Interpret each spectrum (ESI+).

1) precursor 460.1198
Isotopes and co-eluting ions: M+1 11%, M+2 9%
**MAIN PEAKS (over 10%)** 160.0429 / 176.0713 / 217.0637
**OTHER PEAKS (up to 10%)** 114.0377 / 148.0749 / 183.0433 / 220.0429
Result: Ion formula probably C18H26N3O7S2+. Estimated probability 0.80. tR 530 s. CE 30.

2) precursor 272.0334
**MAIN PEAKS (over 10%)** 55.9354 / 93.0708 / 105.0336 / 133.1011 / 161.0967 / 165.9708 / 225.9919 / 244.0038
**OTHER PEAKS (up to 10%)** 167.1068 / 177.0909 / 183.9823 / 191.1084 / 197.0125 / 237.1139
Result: Mass differences fit C2H4 to 244.0038, C2H6O to 225.9919. By mass alone: 93.0708 C7H9+. Ranked ion formulas (unconfirmed): C9H10N3O5S+, score 0.14. tR 535 s. CE 30.

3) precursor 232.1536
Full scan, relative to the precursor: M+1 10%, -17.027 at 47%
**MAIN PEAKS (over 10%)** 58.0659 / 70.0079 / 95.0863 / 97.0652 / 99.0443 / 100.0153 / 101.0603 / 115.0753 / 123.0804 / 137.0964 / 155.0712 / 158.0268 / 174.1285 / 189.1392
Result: Likely formula C11H18O4 ([M+NH4]+, ion C11H22NO4+). Estimated probability 0.83. tR 532 s. CE 30.

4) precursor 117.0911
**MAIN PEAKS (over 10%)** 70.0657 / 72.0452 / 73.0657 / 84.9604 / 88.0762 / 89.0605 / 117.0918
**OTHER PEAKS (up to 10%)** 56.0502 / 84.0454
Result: Mass differences fit C2H4 to 89.0605. By mass alone: 89.0605 C4H9O2+, 88.0762 C4H10NO+, 72.0452 C3H6NO+, 70.0657 C4H8N+, 56.0502 C3H6N+. Often a marker: 89.0605 (polyethylene glycol unit), 70.0657 (proline immonium); isomers are possible. tR 540 s. CE 30.

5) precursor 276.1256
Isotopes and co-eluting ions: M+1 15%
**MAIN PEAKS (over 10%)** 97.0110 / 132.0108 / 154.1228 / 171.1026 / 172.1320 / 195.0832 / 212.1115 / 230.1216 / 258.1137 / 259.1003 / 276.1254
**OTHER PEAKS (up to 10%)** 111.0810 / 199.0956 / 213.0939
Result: Mass differences fit NH3 to 259.1003, CH2O2 to 230.1216, CH2O2 + H2O to 212.1115. By mass alone: 171.1026 C9H15O3+, 154.1228 C9H16NO+, 111.0810 C7H11O+. tR 538 s. CE 30.

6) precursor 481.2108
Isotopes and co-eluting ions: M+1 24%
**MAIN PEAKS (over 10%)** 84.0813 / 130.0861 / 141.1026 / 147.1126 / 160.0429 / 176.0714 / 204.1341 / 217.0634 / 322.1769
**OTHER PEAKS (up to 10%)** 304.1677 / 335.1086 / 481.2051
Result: [M+H]+ of C22H32N4O6S; a weak lead is penicilloyl polylysine, CC1(C)SC(C(NC(=O)Cc2ccccc2)C(=O)NCCCCC(N)C(=O)O)NC1C(=O)O or something close to it. Estimated probability 0.52. tR 541 s. CE 30.
Possible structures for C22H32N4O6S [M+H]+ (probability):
  penicilloyl polylysine, CC1(C)SC(C(NC(=O)Cc2ccccc2)C(=O)NCCCCC(N)C(=O)O)NC1C(=O)O: 0.35
  other: 0.65

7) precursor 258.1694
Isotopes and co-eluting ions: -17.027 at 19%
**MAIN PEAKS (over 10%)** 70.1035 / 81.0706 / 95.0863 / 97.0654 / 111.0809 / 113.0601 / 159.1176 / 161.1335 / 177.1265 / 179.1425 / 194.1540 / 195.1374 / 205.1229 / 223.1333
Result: Mass differences fit H2O + NH3 to 223.1333, CH2O2 + H2O to 194.1540. The ion is C13H24NO4+. Estimated probability 0.93. tR 537 s. CE 30.

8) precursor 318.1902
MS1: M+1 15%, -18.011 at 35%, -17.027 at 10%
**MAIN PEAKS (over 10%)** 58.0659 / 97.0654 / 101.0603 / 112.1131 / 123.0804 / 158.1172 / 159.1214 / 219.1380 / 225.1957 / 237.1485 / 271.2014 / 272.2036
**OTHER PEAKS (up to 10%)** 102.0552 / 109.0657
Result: Ion formula probably C15H28NO6+. Estimated probability 0.73. tR 533 s. CE 30.

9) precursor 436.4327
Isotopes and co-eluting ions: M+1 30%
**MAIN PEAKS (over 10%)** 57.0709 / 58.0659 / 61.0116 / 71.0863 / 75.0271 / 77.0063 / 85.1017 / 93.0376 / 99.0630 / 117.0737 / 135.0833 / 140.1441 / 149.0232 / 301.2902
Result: By mass alone: 140.1441 C9H18N+, 85.1017 C6H13+, 71.0863 C5H11+. tR 536 s. CE 30.

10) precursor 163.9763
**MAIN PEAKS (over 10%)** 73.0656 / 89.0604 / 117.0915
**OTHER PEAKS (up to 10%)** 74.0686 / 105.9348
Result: Likely inorganic or metal-containing ion. Estimated probability 0.80. tR 541 s. CE 30.

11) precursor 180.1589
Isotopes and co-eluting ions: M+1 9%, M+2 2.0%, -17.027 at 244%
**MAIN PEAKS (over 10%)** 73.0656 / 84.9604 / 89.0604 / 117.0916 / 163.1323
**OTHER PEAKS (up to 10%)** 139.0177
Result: Mass differences fit NH3 to 163.1323. [M+NH4]+ of C8H18O3, probably Diethylene glycol diethyl ether, CCOCCOCCOCC. Estimated probability 0.75. tR 538 s. CE 30.
Possible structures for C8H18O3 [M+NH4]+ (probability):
  Diethylene glycol diethyl ether, CCOCCOCCOCC: 0.75
  other: 0.25

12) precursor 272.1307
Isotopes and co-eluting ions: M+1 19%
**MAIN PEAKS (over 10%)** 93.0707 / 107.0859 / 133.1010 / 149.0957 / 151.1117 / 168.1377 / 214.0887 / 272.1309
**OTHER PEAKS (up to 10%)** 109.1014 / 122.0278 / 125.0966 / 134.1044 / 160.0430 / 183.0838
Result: Ion formula probably C13H22NO3S+. Estimated probability 0.78. tR 530 s. CE 30.

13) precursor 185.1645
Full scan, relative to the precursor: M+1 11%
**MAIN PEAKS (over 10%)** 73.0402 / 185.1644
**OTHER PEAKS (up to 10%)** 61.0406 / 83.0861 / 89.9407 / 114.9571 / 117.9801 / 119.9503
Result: Ion formula probably C10H21N2O+. Estimated probability 0.59. tR 538 s. CE 30.

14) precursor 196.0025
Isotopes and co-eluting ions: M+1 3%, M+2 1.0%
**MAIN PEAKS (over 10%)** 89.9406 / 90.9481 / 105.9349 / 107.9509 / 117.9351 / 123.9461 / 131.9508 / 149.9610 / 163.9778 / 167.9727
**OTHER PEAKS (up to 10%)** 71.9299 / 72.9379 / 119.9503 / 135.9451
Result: Likely inorganic or metal-containing ion. Estimated probability 0.80. tR 544 s. CE 30.

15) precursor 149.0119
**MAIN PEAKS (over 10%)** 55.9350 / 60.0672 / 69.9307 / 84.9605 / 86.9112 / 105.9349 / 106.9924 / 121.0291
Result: Likely inorganic or metal-containing ion. Estimated probability 0.80. tR 539 s. CE 30.

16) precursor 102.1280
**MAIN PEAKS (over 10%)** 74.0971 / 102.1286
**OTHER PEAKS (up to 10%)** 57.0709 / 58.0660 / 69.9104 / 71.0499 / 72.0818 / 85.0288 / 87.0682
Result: Mass differences fit C2H4 to 74.0971. By mass alone: 74.0971 C4H12N+. tR 542 s. CE 30.

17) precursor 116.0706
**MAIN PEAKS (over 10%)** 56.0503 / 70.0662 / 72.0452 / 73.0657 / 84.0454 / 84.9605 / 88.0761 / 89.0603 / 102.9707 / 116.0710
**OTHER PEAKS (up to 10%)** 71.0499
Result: Mass differences fit HCN to 89.0603, CO to 88.0761, CH4O to 84.0454, CH2O2 to 70.0662. Likely formula C5H9NO2 ([M+H]+, ion C5H10NO2+). Estimated probability 0.75. tR 542 s. CE 30.

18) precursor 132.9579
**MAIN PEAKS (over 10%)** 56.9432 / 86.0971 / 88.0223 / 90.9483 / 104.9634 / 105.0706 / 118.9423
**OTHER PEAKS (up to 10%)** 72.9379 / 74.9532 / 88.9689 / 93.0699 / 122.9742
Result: Not annotated. The spectrum may be mixed. tR 532 s. CE 30.

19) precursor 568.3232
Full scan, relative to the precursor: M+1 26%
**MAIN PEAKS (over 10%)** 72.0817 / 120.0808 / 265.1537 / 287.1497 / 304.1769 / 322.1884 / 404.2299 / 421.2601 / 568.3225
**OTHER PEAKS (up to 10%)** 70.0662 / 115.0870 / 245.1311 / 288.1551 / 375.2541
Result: By mass alone: 120.0808 C8H10N+, 115.0870 C5H11N2O+. Often a marker: 120.0808 (phenylalanine immonium); isomers are possible. tR 535 s. CE 30.

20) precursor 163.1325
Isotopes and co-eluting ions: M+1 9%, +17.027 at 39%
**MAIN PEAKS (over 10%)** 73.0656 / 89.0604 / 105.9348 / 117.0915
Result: Mass differences fit C2H6O to 117.0915. [M+H]+ of C8H18O3, probably Diethylene glycol diethyl ether, CCOCCOCCOCC. Estimated probability 0.75. tR 539 s. CE 30.
Possible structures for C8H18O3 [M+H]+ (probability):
  Diethylene glycol diethyl ether, CCOCCOCCOCC: 0.75
  3,3-diethoxybutan-2-ol, CCOC(C)(OCC)C(C)O: 0.03
  other: 0.22

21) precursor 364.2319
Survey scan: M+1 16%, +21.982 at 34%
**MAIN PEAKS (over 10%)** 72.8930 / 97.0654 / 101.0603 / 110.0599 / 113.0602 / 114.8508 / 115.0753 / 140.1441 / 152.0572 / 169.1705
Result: Ion formula probably C17H34NO7+. This ion alone may not settle the call. Estimated probability 0.70. tR 538 s. CE 30.

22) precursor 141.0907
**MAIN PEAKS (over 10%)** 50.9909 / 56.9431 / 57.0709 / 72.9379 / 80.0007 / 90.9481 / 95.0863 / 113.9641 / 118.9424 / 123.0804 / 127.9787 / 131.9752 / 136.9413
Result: Mass differences fit H2O to 123.0804, CH2O2 to 95.0863. Likely formula C8H12O2 ([M+H]+, ion C8H13O2+). Some main peaks are unassigned, so the spectrum may be mixed. tR 534 s. CE 30.

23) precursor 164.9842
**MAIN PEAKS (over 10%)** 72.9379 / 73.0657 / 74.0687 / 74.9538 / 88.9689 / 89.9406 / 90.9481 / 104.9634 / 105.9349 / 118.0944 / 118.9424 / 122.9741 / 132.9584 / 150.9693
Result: Likely inorganic or metal-containing ion. Estimated probability 0.80. tR 541 s. CE 30.

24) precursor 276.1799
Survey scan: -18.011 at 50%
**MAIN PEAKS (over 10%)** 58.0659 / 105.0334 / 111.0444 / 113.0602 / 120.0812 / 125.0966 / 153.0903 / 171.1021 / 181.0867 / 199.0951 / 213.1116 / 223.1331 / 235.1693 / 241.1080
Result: Likely formula C13H22O5 ([M+NH4]+, ion C13H26NO5+). Estimated probability 0.85. tR 535 s. CE 30.

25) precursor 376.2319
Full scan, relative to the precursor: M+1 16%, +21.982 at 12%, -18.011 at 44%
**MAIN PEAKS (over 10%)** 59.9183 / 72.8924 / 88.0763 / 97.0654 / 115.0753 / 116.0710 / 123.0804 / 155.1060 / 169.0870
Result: Ion formula probably C18H34NO7+. Estimated probability 0.68. tR 539 s. CE 30.
Possible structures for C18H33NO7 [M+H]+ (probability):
  COC(CN(C)C(=O)C1=CC(C(C)C)CC(OCCOCCO)O1)OC: 0.19
  other: 0.81

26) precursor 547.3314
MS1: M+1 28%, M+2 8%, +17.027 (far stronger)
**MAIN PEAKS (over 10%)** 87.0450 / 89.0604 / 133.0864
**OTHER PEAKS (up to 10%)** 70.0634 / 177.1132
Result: [M+H]+ of C24H50O13, probably dodecaethylene glycol, OCCOCCOCCOCCOCCOCCOCCOCCOCCOCCOCCOCCO. Estimated probability 0.83. tR 539 s. CE 30.
Possible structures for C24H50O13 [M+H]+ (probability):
  dodecaethylene glycol, OCCOCCOCCOCCOCCOCCOCCOCCOCCOCCOCCOCCO: 0.83
  other: 0.17

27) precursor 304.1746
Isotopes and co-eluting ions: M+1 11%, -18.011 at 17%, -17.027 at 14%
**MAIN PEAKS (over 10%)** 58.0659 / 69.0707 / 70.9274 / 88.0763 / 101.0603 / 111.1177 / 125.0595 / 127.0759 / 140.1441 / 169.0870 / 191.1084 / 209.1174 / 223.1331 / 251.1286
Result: Ion formula probably C14H26NO6+. A better scan would help confirm this. Estimated probability 0.85. tR 532 s. CE 30.

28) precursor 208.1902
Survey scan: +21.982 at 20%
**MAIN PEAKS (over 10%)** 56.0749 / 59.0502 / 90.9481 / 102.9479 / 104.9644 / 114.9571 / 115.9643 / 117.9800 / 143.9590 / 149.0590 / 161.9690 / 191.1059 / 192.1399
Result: Ion formula probably C10H26NO3+. This ion alone may not settle the call. Some main peaks are unassigned, so the spectrum may be mixed. tR 538 s. CE 30.

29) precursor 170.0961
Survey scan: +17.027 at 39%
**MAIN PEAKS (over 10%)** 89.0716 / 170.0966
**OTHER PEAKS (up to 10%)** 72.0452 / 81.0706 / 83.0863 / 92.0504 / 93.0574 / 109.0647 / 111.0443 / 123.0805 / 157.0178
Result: The ion is C12H12N+. tR 534 s. CE 30.

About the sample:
Species: Homo sapiens
Acquired on: Agilent 6545 QTOF
This injection: genotype: control (empty vector); extract: 80% methanol; material: breast cancer cells; strain: MDA-MB-231; chromatography: Reversed phase; Agilent InfityLab Poroshell 120 SB-C18 (100 x 2.1mm, 2.7um)
Data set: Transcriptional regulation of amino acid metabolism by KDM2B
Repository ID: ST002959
